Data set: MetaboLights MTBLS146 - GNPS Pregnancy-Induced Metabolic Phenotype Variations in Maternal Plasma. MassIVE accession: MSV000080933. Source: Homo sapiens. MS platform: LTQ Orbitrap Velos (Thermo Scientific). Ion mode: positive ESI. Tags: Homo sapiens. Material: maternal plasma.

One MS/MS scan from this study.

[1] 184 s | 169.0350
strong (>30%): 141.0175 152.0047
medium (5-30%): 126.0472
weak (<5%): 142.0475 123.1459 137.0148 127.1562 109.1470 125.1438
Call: Likely Uric acid, O=c1[nH]c(=O)c2[nH]c(O)nc2[nH]1 (C5H4N4O3, [M+H]+). This scan alone may not settle the call. (p = 0.74).
Chance of each structure for C5H4N4O3 [M+H]+: Uric acid, O=c1[nH]c(=O)c2[nH]c(O)nc2[nH]1 74%; not listed 26%
